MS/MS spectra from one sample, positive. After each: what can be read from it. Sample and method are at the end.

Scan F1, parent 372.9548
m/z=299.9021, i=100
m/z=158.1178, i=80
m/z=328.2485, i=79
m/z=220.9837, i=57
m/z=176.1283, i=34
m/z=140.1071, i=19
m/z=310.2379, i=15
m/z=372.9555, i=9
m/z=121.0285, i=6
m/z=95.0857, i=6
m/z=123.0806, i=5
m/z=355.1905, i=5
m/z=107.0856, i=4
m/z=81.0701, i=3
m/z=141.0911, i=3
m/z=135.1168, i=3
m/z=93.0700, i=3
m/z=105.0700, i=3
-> [M+H]+ of C13H14Br2N2O; best candidate, uncertain: N-[2-(5,6-dibromo-1H-indol-3-yl)ethyl]-N-methylacetamide, CC(=O)N(C)CCc1c[nH]c2cc(Br)c(Br)cc12. Some main peaks are unassigned, so the spectrum may be mixed. Observed at 8.8 min.

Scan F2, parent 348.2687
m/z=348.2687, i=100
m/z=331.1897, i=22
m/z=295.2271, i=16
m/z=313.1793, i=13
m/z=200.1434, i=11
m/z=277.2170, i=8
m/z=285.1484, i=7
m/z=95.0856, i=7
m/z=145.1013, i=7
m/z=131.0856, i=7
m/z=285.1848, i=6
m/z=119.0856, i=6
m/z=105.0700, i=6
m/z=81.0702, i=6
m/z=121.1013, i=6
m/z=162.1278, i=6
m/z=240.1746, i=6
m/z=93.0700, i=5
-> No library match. Formula: undetermined. Small ions: 162.1278 C11H16N+, 131.0856 C10H11+, 121.1013 C9H13+, 119.0856 C9H11+, 105.0700 C8H9+, 95.0856 C7H11+, 93.0700 C7H9+, 81.0702 C6H9+. Observed at 8.9 min.

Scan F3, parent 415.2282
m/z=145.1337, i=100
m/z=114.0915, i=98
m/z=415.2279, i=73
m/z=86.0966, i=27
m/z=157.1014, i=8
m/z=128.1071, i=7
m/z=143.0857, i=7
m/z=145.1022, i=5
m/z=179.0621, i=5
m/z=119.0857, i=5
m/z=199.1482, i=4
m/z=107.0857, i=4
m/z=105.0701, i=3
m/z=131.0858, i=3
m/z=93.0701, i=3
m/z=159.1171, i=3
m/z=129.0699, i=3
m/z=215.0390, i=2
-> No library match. Formula: undetermined. Small ions: 157.1014 C12H13+, 145.1337 C7H17N2O+, 143.0857 C11H11+, 128.1071 C7H14NO+, 114.0915 C6H12NO+, 86.0966 C5H12N+. Often a marker: 86.0966 (leucine or isoleucine immonium); isomers are possible. Observed at 8.7 min.

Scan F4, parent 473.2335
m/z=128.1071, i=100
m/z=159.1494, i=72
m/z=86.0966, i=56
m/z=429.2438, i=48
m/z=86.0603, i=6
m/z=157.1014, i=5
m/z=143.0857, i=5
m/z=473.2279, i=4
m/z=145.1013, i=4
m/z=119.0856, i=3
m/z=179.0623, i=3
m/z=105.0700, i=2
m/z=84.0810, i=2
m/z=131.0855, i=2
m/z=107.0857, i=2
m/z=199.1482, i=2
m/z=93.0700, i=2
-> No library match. Ranked ion formulas (unconfirmed): C18H37N2O12+ (95% of fragment height). Precursor loses CO2 to 429.2438. Small ions: 159.1494 C8H19N2O+, 157.1014 C12H13+, 143.0857 C11H11+, 128.1071 C7H14NO+, 86.0966 C5H12N+, 86.0603 C4H8NO+. Often a marker: 86.0966 (leucine or isoleucine immonium); isomers are possible. Observed at 8.8 min.

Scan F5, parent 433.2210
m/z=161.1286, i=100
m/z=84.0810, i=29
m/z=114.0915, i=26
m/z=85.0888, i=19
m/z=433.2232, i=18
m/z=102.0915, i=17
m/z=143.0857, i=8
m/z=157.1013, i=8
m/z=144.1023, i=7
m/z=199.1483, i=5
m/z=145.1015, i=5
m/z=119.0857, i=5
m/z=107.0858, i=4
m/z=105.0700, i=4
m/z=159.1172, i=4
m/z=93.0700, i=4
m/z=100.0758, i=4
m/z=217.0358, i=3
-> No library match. Ranked ion formulas (unconfirmed): C23H30N4NaO3+ (100% of fragment height). Small ions: 161.1286 C7H17N2O2+, 157.1013 C12H13+, 144.1023 C7H14NO2+, 143.0857 C11H11+, 114.0915 C6H12NO+, 102.0915 C5H12NO+, 84.0810 C5H10N+. Often a marker: 84.0810 (lysine or pipecolate immonium); isomers are possible. Observed at 8.7 min.

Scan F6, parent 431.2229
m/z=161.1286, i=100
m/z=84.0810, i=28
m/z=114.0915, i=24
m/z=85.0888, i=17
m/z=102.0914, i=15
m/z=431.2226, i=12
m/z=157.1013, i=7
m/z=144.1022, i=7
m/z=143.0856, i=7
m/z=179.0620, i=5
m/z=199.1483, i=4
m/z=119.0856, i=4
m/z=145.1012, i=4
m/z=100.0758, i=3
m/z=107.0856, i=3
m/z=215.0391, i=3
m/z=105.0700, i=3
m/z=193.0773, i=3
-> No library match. Ranked ion formulas (unconfirmed): C22H37Cl2N2O2+ (97% of fragment height). Small ions: 161.1286 C7H17N2O2+, 157.1013 C12H13+, 144.1022 C7H14NO2+, 143.0856 C11H11+, 114.0915 C6H12NO+, 102.0914 C5H12NO+, 84.0810 C5H10N+. Often a marker: 84.0810 (lysine or pipecolate immonium); isomers are possible. Observed at 8.7 min.

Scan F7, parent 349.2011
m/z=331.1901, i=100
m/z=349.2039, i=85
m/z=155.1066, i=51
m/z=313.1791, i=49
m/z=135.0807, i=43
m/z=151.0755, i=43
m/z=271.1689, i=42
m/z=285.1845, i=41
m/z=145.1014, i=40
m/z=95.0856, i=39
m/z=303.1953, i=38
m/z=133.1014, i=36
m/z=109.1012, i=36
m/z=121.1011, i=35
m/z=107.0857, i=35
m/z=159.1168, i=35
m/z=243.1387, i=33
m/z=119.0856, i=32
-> Ion C20H29O5+, likely [M+H]+ of C20H28O5; structure open. Observed at 8.6 min.
Peak assignments: 95.0856 = C7H11+; 107.0857 = C8H11+; 109.1012 = C8H13+; 119.0856 = C9H11+; 121.1011 = C9H13+; 133.1014 = C10H13+; 135.0807 = C9H11O+; 151.0755 = C9H11O2+; 155.1066 = C9H15O2+; 159.1168 = C12H15+; 243.1387 = C16H19O2+; 271.1689 = C18H23O2+ loss of C2H6O3; 285.1845 = C19H25O2+ loss of CH2O2 + H2O; 303.1953 = C19H27O3+ loss of CH2O2; 331.1901 = C20H27O4+ loss of H2O; 349.2039 = C20H29O5+ precursor

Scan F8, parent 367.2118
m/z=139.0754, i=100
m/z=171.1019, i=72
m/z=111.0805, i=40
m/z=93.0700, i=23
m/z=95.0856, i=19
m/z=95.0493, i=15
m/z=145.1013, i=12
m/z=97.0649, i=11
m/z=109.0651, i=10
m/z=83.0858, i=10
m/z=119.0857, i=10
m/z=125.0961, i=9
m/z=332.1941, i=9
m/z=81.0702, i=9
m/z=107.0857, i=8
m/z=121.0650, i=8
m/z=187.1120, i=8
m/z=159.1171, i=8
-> Ion C20H31O6+, likely [M+H]+ of C20H30O6; structure open. Observed at 8.6 min.
Peak assignments: 81.0702 = C6H9+; 83.0858 = C6H11+; 93.0700 = C7H9+; 95.0493 = C6H7O+; 95.0856 = C7H11+; 97.0649 = C6H9O+; 107.0857 = C8H11+; 109.0651 = C7H9O+; 111.0805 = C7H11O+; 119.0857 = C9H11+; 121.0650 = C8H9O+; 125.0961 = C8H13O+; 139.0754 = C8H11O2+; 159.1171 = C12H15+; 171.1019 = C9H15O3+; 187.1120 = C13H15O+

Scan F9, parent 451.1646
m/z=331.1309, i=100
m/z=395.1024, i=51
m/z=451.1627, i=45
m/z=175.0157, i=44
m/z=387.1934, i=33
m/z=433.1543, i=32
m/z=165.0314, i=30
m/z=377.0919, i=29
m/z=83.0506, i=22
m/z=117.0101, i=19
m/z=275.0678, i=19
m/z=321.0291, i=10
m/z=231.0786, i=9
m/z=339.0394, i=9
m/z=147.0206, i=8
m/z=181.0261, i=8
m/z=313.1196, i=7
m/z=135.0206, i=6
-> Tentative composition C19H33O8P2+. Observed at 8.8 min.
Peak assignments: 135.0206 = C4H8O3P+; 147.0206 = C5H8O3P+; 165.0314 = C5H10O4P+; 175.0157 = C6H8O4P+; 181.0261 = C5H10O5P+; 231.0786 = C10H16O4P+; 313.1196 = C15H22O5P+; 321.0291 = C11H15O7P2+; 339.0394 = C11H17O8P2+; 377.0919 = C15H23O7P2+ loss of C4H10O; 395.1024 = C15H25O8P2+ loss of C4H8; 433.1543 = C19H31O7P2+ loss of H2O; 451.1627 = C19H33O8P2+ precursor

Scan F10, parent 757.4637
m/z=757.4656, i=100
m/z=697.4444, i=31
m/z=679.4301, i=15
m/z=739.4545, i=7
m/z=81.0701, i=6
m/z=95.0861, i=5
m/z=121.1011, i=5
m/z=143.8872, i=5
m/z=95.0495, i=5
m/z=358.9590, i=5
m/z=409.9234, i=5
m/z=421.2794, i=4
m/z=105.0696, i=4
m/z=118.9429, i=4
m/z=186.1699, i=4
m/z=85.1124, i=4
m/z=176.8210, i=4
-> Ion C42H65N2O10+, likely [M+H]+ of C42H64N2O10; structure open. This scan alone may not settle the call. Observed at 8.9 min.
Peak assignments: 81.0701 = C6H9+; 95.0495 = C6H7O+; 95.0861 = C7H11+; 105.0696 = C8H9+; 121.1011 = C9H13+; 421.2794 = C21H41O8+; 679.4301 = C37H61NO10+•; 697.4444 = C40H61N2O8+ loss of C2H4O2; 739.4545 = C42H63N2O9+ loss of H2O; 757.4656 = C42H65N2O10+ precursor

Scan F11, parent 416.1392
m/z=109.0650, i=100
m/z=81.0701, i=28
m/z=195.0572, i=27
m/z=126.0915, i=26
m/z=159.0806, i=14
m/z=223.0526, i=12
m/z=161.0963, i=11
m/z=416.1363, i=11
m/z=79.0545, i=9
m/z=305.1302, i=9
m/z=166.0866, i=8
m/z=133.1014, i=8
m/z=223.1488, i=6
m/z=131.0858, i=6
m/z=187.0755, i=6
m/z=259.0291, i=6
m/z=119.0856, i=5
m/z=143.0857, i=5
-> Tentative composition C20H28Cl2NO4+. Observed at 8.8 min.
Peak assignments: 79.0545 = C6H7+; 81.0701 = C6H9+; 109.0650 = C7H9O+; 119.0856 = C9H11+; 126.0915 = C7H12NO+; 131.0858 = C10H11+; 133.1014 = C10H13+; 143.0857 = C11H11+; 159.0806 = C11H11O+; 161.0963 = C11H13O+; 166.0866 = C9H12NO2+; 187.0755 = C12H11O2+; 195.0572 = C11H12ClO+; 223.0526 = C12H12ClO2+; 223.1488 = C17H19+; 259.0291 = C12H13Cl2O2+; 305.1302 = C18H22ClO2+; 416.1363 = C20H28Cl2NO4+ precursor

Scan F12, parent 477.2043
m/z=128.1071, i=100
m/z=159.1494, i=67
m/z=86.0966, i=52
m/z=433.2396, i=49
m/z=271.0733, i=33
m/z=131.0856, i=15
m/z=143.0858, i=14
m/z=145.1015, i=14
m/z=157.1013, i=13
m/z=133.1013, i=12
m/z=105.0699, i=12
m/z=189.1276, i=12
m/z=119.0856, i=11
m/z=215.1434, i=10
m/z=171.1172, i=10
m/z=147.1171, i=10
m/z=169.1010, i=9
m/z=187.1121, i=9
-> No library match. Formula: undetermined. Small ions: 171.1172 C13H15+, 169.1010 C13H13+, 159.1494 C8H19N2O+, 157.1013 C12H13+, 147.1171 C11H15+, 143.0858 C11H11+, 133.1013 C10H13+, 131.0856 C10H11+, 128.1071 C7H14NO+, 119.0856 C9H11+, 105.0699 C8H9+, 86.0966 C5H12N+. Often a marker: 86.0966 (leucine or isoleucine immonium); isomers are possible. Observed at 8.8 min.

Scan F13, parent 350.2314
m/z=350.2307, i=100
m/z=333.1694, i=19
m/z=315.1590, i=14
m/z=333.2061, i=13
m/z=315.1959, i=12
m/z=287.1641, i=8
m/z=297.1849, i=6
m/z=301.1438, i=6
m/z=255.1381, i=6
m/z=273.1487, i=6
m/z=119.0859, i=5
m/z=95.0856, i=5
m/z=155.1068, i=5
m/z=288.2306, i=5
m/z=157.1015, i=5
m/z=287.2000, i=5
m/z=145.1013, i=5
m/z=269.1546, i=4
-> Tentative composition C18H33NNaO4+. This ion alone may not settle the call. Observed at 8.8 min.
Peak assignments: 95.0856 = C7H11+; 119.0859 = C9H11+; 155.1068 = C9H15O2+; 157.1015 = C12H13+; 288.2306 = C17H31NNaO+ loss of CH2O3; 350.2307 = C18H33NNaO4+ precursor

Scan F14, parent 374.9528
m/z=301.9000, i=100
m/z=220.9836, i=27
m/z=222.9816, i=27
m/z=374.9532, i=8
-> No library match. Ranked ion formulas (unconfirmed): C16H9BrClN2O2+ (64% of fragment height). Observed at 8.8 min.

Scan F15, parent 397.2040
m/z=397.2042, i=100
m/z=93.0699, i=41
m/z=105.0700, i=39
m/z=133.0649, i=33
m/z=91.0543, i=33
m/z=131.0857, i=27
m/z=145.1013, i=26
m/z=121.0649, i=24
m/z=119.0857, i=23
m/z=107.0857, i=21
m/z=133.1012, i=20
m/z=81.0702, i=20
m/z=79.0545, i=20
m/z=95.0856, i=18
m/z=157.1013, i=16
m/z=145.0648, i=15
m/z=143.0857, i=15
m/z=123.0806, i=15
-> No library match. Ranked ion formulas (unconfirmed): C21H33O5S+ (100% of fragment height); C24H30ClN2O+ (100% of fragment height). If C21H33O5S+: fragments: 157.1013 C12H13+, 145.0648 C10H9O+, 143.0857 C11H11+, 133.1012 C10H13+, 133.0649 C9H9O+, 131.0857 C10H11+, 123.0806 C8H11O+, 121.0649 C8H9O+, 119.0857 C9H11+, 107.0857 C8H11+, 105.0700 C8H9+, 95.0856 C7H11+, 93.0699 C7H9+, 91.0543 C7H7+, 81.0702 C6H9+, 79.0545 C6H7+. Observed at 8.8 min.

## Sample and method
Source given for the study: Ocean Environmental Samples
MS platform: Q Exactive
Method: Q Exactive
Project: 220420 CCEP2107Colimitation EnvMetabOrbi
